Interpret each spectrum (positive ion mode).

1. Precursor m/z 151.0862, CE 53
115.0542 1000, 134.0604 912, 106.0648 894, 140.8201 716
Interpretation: Ion C8H11N2O+, likely [M+H]+ of C8H10N2O; structure open. RT 273 s.
Fragment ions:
106.0648 C7H8N+ loss of CH3NO
134.0604 C8H8NO+ loss of NH3
Possible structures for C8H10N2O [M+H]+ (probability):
NC(=O)C(N)c1ccccc1, p=12%
2-ethylnicotinamide, CCc1ncccc1C(N)=O, p=3%
not listed, p=85%

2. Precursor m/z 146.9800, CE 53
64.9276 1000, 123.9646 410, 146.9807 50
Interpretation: Reads as inorganic or metal-containing ion. This scan alone may not settle the call. RT 263 s.

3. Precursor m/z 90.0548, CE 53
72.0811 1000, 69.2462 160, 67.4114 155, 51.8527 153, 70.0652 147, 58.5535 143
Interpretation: Composition C3H8NO2+; not identified further. Much of the strong signal is not assigned to this ion. RT 270 s.

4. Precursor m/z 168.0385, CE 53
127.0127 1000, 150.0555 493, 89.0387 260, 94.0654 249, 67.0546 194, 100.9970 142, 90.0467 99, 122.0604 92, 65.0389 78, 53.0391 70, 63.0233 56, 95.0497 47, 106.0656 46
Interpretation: Composition C9H9ClN+; not identified further. The selected precursor is its M+2 isotope peak. The spectrum may be mixed. RT 269 s.

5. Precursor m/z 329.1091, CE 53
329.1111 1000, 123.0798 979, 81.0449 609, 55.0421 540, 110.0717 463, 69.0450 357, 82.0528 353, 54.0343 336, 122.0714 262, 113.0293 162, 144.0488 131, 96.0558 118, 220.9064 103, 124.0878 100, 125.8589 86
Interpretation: Formula candidates: C13H21N4O2S2+ 0.34. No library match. RT 266 s.

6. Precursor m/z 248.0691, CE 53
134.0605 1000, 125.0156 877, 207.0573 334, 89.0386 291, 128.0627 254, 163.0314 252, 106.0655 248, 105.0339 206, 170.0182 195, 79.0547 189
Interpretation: No confident formula. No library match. RT 273 s.

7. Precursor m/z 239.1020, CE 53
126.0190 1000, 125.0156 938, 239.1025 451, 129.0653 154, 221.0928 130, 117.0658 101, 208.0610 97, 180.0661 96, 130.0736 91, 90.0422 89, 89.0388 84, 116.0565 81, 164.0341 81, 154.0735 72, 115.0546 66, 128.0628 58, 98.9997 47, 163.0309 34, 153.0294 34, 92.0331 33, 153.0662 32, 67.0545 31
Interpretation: Composition C13H17ClNO+; not identified further. The selected precursor is its M+1 isotope peak. RT 279 s.

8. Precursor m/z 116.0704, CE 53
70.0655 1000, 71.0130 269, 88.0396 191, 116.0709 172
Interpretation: Ion C5H10NO2+, likely [M+H]+ of C5H9NO2; structure open. Likely class: Carboxylic acids and derivatives. RT 266 s.
Fragment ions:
70.0655 C4H8N+ loss of CH2O2
71.0130 C3H3O2+ loss of C2H7N
88.0396 C3H6NO2+ loss of C2H4
116.0709 precursor
Possible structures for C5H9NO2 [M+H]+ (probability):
Proline, O=C(O)C1CCCN1, p=41%
not listed, p=59%

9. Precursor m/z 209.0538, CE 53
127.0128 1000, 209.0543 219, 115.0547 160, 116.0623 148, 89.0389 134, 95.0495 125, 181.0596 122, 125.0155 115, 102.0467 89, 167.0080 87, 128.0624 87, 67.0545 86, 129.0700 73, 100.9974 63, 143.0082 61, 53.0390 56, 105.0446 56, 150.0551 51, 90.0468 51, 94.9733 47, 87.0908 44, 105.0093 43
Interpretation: Composition C12H12ClO+; not identified further. The selected precursor is its M+2 isotope peak. RT 269 s.

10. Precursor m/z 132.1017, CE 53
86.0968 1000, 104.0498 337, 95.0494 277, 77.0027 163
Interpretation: Ion C6H14NO2+, likely [M+H]+ of C6H13NO2; structure open. Likely class: Carboxylic acids and derivatives. RT 269 s.
Fragment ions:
86.0968 C5H12N+ loss of CH2O2
Possible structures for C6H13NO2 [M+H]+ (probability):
Isoleucine, CCC(C)C(N)C(=O)O, p=27%
Leucine, CC(C)CC(N)C(=O)O, p=6%
not listed, p=67%

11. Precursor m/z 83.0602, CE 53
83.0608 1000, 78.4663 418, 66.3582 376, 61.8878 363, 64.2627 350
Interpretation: Composition C4H7N2+; not identified further. This scan alone may not settle the call. Much of the strong signal is not assigned to this ion. RT 275 s.

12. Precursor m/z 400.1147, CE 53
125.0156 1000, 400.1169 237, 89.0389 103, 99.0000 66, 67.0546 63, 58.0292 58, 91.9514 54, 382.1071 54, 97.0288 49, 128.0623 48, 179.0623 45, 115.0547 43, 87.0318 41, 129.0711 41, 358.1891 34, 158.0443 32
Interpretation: Formula candidates: C17H23NO8P+ 0.79. The first would be C17H22NO8P as [M+H]+. If C17H23NO8P+: main product ions: 382.1071 C17H21NO7P+, 129.0711 C10H9+, 115.0547 C9H7+, 97.0288 C5H5O2+, 89.0389 C7H5+, 67.0546 C5H7+, 58.0292 C2H4NO+. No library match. RT 266 s.

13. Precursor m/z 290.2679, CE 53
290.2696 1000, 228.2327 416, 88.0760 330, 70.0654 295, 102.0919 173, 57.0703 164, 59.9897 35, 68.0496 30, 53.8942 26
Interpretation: [M+H]+ of C16H35NO3; a weak lead is 2-[decyl-[2-(2-hydroxyethoxy)ethyl]amino]ethanol, CCCCCCCCCCN(CCO)CCOCCO or something close to it. Likely class: Organonitrogen compounds. RT 272 s.
Fragment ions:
57.0703 C4H9+
68.0496 C4H6N+
70.0654 C4H8N+
88.0760 C4H10NO+
102.0919 C5H12NO+
228.2327 C14H30NO+ loss of C2H6O2
290.2696 precursor
Possible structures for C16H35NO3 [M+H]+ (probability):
2-[decyl-[2-(2-hydroxyethoxy)ethyl]amino]ethanol, CCCCCCCCCCN(CCO)CCOCCO, p=68%
not listed, p=32%

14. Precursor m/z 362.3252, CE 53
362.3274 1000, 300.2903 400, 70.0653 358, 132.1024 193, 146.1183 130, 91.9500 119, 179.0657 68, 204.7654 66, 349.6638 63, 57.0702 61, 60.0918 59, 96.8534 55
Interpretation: [M+H]+ of C20H43NO4; a weak lead is CCCCCCCCCCCCN(CCOCCO)CCOCCO or something close to it. Likely class: Organonitrogen compounds. RT 260 s.
Fragment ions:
57.0702 C4H9+
70.0653 C4H8N+
132.1024 C6H14NO2+
146.1183 C7H16NO2+
300.2903 C18H38NO2+ loss of C2H6O2
362.3274 precursor
Possible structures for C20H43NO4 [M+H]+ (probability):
CCCCCCCCCCCCN(CCOCCO)CCOCCO, p=60%
not listed, p=40%

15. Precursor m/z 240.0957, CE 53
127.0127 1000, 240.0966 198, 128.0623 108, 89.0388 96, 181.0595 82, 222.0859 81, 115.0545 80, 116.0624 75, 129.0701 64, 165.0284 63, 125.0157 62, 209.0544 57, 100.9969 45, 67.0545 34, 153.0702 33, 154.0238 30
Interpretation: Composition C13H17ClNO+; not identified further. The selected precursor is its M+2 isotope peak. RT 279 s.

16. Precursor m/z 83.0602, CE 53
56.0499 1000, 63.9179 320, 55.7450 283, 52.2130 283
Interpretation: Ion C4H7N2+, likely [M+H]+ of C4H6N2; structure open. This scan alone may not settle the call. RT 275 s.
Fragment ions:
56.0499 C3H6N+ loss of HCN
Possible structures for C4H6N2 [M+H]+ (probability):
Fomepizole, Cc1cn[nH]c1, p=34%
4-methylimidazole, Cc1cnc[nH]1, p=6%
not listed, p=60%

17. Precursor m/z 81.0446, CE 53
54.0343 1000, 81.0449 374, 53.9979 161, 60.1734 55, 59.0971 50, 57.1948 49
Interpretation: Ion C4H5N2+, likely [M+H]+ of C4H4N2; structure open. RT 272 s.
Fragment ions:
54.0343 C3H4N+ loss of HCN
81.0449 precursor
Possible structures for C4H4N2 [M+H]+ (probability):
Pyrimidine, c1cncnc1, p=29%
Pyridazine, c1ccnnc1, p=7%
Pyrazine, c1cnccn1, p=7%
not listed, p=57%

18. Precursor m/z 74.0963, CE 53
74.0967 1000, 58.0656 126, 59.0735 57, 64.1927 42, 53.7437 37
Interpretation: Composition C4H12N+; not identified further. Likely class: Organonitrogen compounds. RT 269 s.
Fragment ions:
58.0656 C3H8N+ loss of CH4
74.0967 precursor
Possible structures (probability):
Tetramethylammonium, C[N+](C)(C)C as [M]+, p=30%
N,N-Dimethylethylamine, CCN(C)C as [M+H]+, p=9%
not listed, p=61%

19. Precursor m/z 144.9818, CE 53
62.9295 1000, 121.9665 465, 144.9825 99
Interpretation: Reads as inorganic or metal-containing ion. RT 276 s.

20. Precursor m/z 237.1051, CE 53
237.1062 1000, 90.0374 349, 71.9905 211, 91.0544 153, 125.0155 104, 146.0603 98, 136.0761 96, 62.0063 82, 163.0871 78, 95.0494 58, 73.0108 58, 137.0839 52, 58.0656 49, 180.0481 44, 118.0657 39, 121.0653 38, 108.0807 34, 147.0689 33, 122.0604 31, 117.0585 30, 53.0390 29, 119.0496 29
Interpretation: [M+H]+ of C12H16N2OS; a weak lead is 4-(5,6-dihydro-4H-1,3-thiazin-2-ylamino)-3,5-dimethylphenol, Cc1cc(O)cc(C)c1NC1=NCCCS1 or something close to it. RT 275 s.
Fragment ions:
53.0390 C4H5+
58.0656 C3H8N+
62.0063 CH4NS+
71.9905 C2H2NS+
73.0108 C3H5S+
90.0374 C3H8NS+
91.0544 C7H7+
95.0494 C6H7O+
108.0807 C7H10N+
118.0657 C8H8N+
119.0496 C8H7O+
121.0653 C8H9O+
122.0604 C7H8NO+
136.0761 C8H10NO+
137.0839 C8H11NO+•
146.0603 C9H8NO+ loss of C3H9NS
163.0871 C9H11N2O+ loss of C3H6S
180.0481 C9H10NOS+ loss of C3H7N
237.1062 precursor
Possible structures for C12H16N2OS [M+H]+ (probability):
4-(5,6-dihydro-4H-1,3-thiazin-2-ylamino)-3,5-dimethylphenol, Cc1cc(O)cc(C)c1NC1=NCCCS1, p=41%
3-(5,6-dihydro-4H-1,3-thiazin-2-ylamino)-2,4-dimethylphenol, Cc1ccc(O)c(C)c1NC1=NCCCS1, p=14%
not listed, p=45%

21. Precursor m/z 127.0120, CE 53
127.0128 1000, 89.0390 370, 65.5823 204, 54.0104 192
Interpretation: Best ion formula, uncertain: C7H6Cl+. The selected precursor is its M+2 isotope peak. RT 269 s.

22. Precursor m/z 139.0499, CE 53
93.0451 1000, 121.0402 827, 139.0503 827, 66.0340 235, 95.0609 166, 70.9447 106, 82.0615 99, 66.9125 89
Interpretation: Tentatively Urocanic acid, O=C(O)C=Cc1cnc[nH]1 (C6H6N2O2, [M+H]+). Likely class: Azoles. RT 276 s.
Fragment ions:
66.0340 C4H4N+ loss of C2H3NO2
93.0451 C5H5N2+ loss of CH2O2
95.0609 C5H7N2+ loss of CO2
121.0402 C6H5N2O+ loss of H2O
139.0503 precursor
Possible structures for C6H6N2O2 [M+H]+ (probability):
Urocanic acid, O=C(O)C=Cc1cnc[nH]1, p=61%
not listed, p=39%

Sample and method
Organism: Rattus norvegicus
Mass spectrometer: Thermo Q Exactive Orbitrap
Study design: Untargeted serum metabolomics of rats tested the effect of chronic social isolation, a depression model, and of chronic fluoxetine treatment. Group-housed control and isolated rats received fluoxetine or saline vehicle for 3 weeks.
This injection: time: 3 weeks treatment; dose: 15 mg/kg/day; material: serum; treatment: fluoxetine; health: chronic social isolation (depression model)
Title: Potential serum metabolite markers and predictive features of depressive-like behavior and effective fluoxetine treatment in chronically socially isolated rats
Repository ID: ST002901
